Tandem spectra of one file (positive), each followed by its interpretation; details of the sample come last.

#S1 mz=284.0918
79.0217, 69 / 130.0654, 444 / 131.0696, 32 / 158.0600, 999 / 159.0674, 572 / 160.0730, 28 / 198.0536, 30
Likely formula C16H13NO4 ([M+H]+, ion C16H14NO4+). Confidence 0.76. RT = 179 s.
Fragment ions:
- 130.0654: C9H8N+
- 158.0600: C10H8NO+

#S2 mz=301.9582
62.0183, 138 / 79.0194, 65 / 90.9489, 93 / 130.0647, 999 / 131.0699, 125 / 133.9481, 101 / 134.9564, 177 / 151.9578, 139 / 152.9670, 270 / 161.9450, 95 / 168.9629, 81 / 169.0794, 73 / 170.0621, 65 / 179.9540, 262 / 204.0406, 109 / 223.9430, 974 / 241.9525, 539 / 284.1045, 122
Likely inorganic or metal-containing ion. Confidence 0.80. RT = 186 s

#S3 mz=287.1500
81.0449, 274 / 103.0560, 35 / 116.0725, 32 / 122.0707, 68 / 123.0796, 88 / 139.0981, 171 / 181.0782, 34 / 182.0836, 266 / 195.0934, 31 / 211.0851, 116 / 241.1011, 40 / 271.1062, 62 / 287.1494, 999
By mass alone: 139.0981 C6H11N4+, 81.0449 C4H5N2+. RT = 193 s

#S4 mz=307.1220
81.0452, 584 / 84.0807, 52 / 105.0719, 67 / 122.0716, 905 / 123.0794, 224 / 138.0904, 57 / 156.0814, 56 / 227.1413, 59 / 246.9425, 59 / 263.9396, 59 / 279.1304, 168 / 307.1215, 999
By mass alone: 156.0814 C11H10N+, 122.0716 C6H8N3+, 84.0807 C5H10N+, 81.0452 C4H5N2+. Ranked ion formulas (unconfirmed): C14H19N4O2S+ 0.11. RT = 195 s

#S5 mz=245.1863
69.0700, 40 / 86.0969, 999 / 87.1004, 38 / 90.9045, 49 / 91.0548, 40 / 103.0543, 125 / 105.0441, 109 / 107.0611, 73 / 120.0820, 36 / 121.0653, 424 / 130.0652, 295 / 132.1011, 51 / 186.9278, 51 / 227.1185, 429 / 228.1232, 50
Likely formula C12H24N2O3 ([M+H]+, ion C12H25N2O3+). Class: Carboxylic acids and derivatives. Confidence 0.85. RT = 199 s.
Candidates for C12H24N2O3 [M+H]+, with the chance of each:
- Leucylleucine, CC(C)CC(N)C(=O)NC(CC(C)C)C(=O)O, p=23%
- H-Leu-Ile-OH, CCC(C)C(NC(=O)C(N)CC(C)C)C(=O)O, p=9%
- none of these, p=68%
Fragment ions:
- 69.0700: C5H9+
- 86.0969: C5H12N+
- 91.0548: C7H7+
- 103.0543: C8H7+
- 107.0611: C6H7N2+
- 121.0653: C8H9O+
- 130.0652: C9H8N+

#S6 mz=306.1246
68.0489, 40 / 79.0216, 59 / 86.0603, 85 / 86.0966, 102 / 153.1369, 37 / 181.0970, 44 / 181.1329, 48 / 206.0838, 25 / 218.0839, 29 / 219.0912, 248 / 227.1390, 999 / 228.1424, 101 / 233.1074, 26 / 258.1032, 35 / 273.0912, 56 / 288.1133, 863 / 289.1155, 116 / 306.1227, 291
By mass alone: 86.0966 C5H12N+, 86.0603 C4H8NO+. RT = 212 s

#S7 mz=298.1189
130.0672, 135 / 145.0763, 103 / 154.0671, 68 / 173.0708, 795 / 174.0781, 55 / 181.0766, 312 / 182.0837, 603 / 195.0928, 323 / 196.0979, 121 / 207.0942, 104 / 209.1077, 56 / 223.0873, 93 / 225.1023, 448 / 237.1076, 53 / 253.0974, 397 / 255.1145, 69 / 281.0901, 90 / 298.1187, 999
Likely formula C16H15N3O3 ([M+H]+, ion C16H16N3O3+). Confidence 0.77. RT = 222 s.
Fragment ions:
- 145.0763: C9H9N2+
- 173.0708: C10H9N2O+
- 181.0766: C12H9N2+
- 182.0837: C12H10N2+•
- 195.0928: C13H11N2+
- 209.1077: C14H13N2+ (C2H3NO3 lost)
- 223.0873: C14H11N2O+ (C2H5NO2 lost)
- 225.1023: C14H13N2O+ (C2H3NO2 lost)
- 253.0974: C15H13N2O2+ (CH3NO lost)
- 255.1145: C15H15N2O2+ (HNCO lost)
- 298.1187: C16H16N3O3+ (precursor)

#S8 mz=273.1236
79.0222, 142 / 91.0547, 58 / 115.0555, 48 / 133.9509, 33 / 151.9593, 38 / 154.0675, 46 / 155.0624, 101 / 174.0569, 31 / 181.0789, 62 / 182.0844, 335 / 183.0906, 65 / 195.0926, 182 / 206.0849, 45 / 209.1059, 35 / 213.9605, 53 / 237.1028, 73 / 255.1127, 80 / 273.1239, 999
Likely formula C15H16N2O3 ([M+H]+, ion C15H17N2O3+). A better scan would help confirm this. Confidence 0.88. RT = 226 s.
Candidates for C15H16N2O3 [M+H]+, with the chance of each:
- 4-(9H-Pyrido[3,4-b]indol-1-yl)-1,2,4-butanetriol, OCC(O)CC(O)c1nccc2c1[nH]c1ccccc12, p=11%
- OCC(O)C(O)Cc1nccc2c1[nH]c1ccccc12 (in silico), p=7%
- none of these, p=82%
Fragment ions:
- 91.0547: C7H7+
- 115.0555: C9H7+
- 182.0844: C12H10N2+•
- 195.0926: C13H11N2+ (C2H6O3 lost)
- 206.0849: C14H10N2+•
- 209.1059: C11H15NO3+•
- 237.1028: C15H13N2O+ (2 H2O lost)
- 273.1239: C15H17N2O3+ (precursor)

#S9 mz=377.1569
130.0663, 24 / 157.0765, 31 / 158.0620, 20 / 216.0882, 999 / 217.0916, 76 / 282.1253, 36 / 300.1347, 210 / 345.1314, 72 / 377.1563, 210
Likely formula C16H20N6O5 ([M+H]+, ion C16H21N6O5+). Confidence 0.73. RT = 247 s.
Candidates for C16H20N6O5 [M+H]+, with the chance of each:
- COC(=O)NC(CCc1c(C)nc2n(C)c3nc[nH]c3c(=O)n12)C(=O)OC, p=48%
- none of these, p=52%
Fragment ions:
- 345.1314: C15H17N6O4+ (CH4O lost)
- 377.1563: C16H21N6O5+ (precursor)

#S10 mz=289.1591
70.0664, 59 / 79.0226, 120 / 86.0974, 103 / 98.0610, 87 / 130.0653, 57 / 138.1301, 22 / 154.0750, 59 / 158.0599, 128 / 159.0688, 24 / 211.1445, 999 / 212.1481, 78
By mass alone: 98.0610 C5H8NO+, 86.0974 C5H12N+. RT = 248 s

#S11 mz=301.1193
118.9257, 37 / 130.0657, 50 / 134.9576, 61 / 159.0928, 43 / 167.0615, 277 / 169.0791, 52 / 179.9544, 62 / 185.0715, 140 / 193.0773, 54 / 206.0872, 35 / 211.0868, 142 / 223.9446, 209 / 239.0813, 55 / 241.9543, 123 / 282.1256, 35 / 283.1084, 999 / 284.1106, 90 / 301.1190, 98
[M+H]+ of C16H16N2O4; best candidate, uncertain: 3,4,5-trihydroxy-1-(9H-pyrido[3,4-b]indol-1-yl)pentan-1-one, O=C(CC(O)C(O)CO)c1nccc2c1[nH]c1ccccc12. Confidence 0.54. RT = 249 s.
Candidates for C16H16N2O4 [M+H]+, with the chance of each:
- 3,4,5-trihydroxy-1-(9H-pyrido[3,4-b]indol-1-yl)pentan-1-one, O=C(CC(O)C(O)CO)c1nccc2c1[nH]c1ccccc12, p=54%
- none of these, p=46%
Fragment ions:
- 130.0657: C9H8N+
- 159.0928: C10H11N2+
- 167.0615: C11H7N2+
- 185.0715: C11H9N2O+
- 193.0773: C13H9N2+
- 211.0868: C13H11N2O+ (C3H6O3 lost)
- 283.1084: C16H15N2O3+ (H2O lost)
- 301.1190: C16H17N2O4+ (precursor)

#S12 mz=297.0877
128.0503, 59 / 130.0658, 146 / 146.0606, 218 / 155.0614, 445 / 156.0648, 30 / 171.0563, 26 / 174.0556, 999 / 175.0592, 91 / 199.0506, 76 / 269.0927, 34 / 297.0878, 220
Ranked ion formulas (unconfirmed): C16H13N2O4+ 0.86. If right, neutral C16H12N2O4, [M+H]+. If C16H13N2O4+: fragments: 199.0506 C11H7N2O2+, 174.0556 C10H8NO2+, 155.0614 C10H7N2+, 146.0606 C9H8NO+, 130.0658 C9H8N+, 128.0503 C9H6N+. RT = 255 s

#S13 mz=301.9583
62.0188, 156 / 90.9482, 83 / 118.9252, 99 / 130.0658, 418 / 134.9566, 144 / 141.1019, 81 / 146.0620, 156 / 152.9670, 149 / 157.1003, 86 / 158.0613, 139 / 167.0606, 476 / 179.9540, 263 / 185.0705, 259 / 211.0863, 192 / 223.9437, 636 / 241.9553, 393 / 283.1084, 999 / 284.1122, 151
Likely inorganic or metal-containing ion. A better scan would help confirm this. Confidence 0.57. RT = 257 s

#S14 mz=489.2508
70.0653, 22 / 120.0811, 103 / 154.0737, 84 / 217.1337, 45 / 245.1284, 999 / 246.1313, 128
Ion formula C28H33N4O4+; adduct and structure open. RT = 273 s

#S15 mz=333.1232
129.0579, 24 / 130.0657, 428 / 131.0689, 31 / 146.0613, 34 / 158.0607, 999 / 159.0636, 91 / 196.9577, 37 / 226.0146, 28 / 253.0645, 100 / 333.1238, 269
By mass alone: 130.0657 C9H8N+. Ranked ion formulas (unconfirmed): C12H21N4O5S+ 0.13. RT = 278 s

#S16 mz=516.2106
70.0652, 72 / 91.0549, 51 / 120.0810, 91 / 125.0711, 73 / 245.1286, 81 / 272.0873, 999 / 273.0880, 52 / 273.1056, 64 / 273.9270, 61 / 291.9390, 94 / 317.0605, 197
By mass alone: 120.0810 C8H10N+, 91.0549 C7H7+, 70.0652 C4H8N+. RT = 288 s

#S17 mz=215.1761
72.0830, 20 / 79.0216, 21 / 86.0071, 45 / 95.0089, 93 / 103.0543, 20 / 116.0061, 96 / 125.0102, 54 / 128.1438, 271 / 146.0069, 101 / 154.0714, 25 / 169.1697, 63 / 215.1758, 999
By mass alone: 128.1438 C8H18N+. RT = 289 s

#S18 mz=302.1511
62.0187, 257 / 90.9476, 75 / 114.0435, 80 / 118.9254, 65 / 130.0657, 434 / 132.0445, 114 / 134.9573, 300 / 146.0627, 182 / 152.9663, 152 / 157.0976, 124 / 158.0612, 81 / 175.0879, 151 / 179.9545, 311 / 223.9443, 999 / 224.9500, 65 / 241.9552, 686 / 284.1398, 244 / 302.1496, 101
By mass alone: 157.0976 C7H13N2O2+, 130.0657 C9H8N+. RT = 299 s

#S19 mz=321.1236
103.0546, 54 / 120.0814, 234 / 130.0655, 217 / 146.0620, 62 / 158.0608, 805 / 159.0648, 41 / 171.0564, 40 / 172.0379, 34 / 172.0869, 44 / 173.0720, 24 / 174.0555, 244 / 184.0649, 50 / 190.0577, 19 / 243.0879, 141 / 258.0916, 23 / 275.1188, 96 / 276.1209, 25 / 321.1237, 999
[M+H]+ of C19H16N2O3; best candidate, uncertain: 3-phenyl-2-(quinoline-3-carbonylamino)propanoic acid, O=C(NC(Cc1ccccc1)C(=O)O)c1cnc2ccccc2c1. Confidence 0.54. RT = 323 s.
Candidates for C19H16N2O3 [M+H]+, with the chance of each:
- 3-phenyl-2-(quinoline-3-carbonylamino)propanoic acid, O=C(NC(Cc1ccccc1)C(=O)O)c1cnc2ccccc2c1, p=54%
- 2-[benzyl(quinoline-6-carbonyl)amino]acetic acid, O=C(O)CN(Cc1ccccc1)C(=O)c1ccc2ncccc2c1, p=4%
- none of these, p=42%
Fragment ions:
- 103.0546: C8H7+
- 120.0814: C8H10N+
- 130.0655: C9H8N+
- 158.0608: C10H8NO+
- 171.0564: C10H7N2O+
- 174.0555: C10H8NO2+
- 275.1188: C18H15N2O+ (CH2O2 lost)
- 321.1237: C19H17N2O3+ (precursor)

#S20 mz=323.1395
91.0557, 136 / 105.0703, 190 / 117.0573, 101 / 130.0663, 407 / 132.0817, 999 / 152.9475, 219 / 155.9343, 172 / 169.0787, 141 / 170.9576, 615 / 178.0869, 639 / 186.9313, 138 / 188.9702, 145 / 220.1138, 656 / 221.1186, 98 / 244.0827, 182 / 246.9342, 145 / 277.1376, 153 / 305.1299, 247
Likely formula C19H18N2O3 ([M+H]+, ion C19H19N2O3+). Confidence 0.83. RT = 344 s.
Candidates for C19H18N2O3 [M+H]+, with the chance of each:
- O=C(CNC(Cc1ccccc1)C(=O)O)c1c[nH]c2ccccc12 (in silico), p=19%
- none of these, p=81%
Fragment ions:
- 105.0703: C8H9+
- 117.0573: C8H7N+•
- 130.0663: C9H8N+
- 132.0817: C9H10N+
- 178.0869: C10H12NO2+
- 220.1138: C16H14N+
- 305.1299: C19H17N2O2+ (H2O lost)

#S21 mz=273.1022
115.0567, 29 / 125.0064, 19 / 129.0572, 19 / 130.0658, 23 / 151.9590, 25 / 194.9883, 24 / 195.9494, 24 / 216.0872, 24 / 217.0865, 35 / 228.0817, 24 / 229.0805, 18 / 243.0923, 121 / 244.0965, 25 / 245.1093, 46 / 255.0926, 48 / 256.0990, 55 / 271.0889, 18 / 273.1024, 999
Ion formula probably C18H13N2O+. This spectrum alone may not be enough to confirm it. RT = 348 s

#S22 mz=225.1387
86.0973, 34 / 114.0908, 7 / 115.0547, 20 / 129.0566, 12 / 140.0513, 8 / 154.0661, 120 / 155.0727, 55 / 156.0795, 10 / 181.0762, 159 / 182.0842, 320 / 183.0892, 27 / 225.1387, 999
[M+H]+ of C15H16N2; a weak lead is 1-butyl-9H-pyrido[3,4-b]indole, CCCCc1nccc2c1[nH]c1ccccc12 or something close to it. Confidence 0.51. RT = 353 s.
Candidates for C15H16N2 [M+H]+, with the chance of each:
- 1-(2-methylpropyl)-9H-pyrido[3,4-b]indole, CC(C)Cc1nccc2c1[nH]c1ccccc12, p=30%
- 1-butyl-9H-pyrido[3,4-b]indole, CCCCc1nccc2c1[nH]c1ccccc12, p=16%
- Marinoquinoline B, CC(C)Cc1nc2ccccc2c2cc[nH]c12, p=4%
- none of these, p=50%
Fragment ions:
- 86.0973: C5H12N+
- 115.0547: C9H7+
- 154.0661: C11H8N+ (C4H9N lost)
- 155.0727: C11H9N+•
- 181.0762: C12H9N2+ (C3H8 lost)
- 182.0842: C12H10N2+•
- 225.1387: C15H17N2+ (precursor)

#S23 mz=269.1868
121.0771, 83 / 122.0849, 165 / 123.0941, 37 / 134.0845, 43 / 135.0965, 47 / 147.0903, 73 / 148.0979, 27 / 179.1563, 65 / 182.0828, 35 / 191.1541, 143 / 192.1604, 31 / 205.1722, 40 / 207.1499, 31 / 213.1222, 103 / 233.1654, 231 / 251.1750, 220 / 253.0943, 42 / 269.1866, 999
Likely formula C14H24N2O3 ([M+H]+, ion C14H25N2O3+). RT = 359 s

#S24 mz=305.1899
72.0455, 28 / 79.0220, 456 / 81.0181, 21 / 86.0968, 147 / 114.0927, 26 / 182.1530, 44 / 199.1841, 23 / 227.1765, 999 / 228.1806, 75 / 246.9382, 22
By mass alone: 86.0968 C5H12N+. Ranked ion formulas (unconfirmed): C14H29N2O3S+ 0.27. RT = 363 s

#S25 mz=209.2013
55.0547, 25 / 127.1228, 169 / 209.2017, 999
Likely formula C13H24N2 ([M+H]+, ion C13H25N2+). Confidence 0.84. RT = 369 s.
Fragment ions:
- 55.0547: C4H7+
- 127.1228: C7H15N2+ (C6H10 lost)
- 209.2017: C13H25N2+ (precursor)

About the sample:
Acquired on: ESI-qQTOF Impact II
Preparation in this study: Ethyl acetate extraction of 100 ml cultures, resuspended in DMSO; UPLC BEH C18 with water/acetonitrile gradient, Bruker Impact II qTOF, positive mode, data-dependent MS/MS.
Medium: A1 medium
Run type: medium control
Method: positive mode LC-MS/MS
Extract: ethyl acetate crude extract
Data set: Streptomyces sp. BRA-346 HeterologousExpression
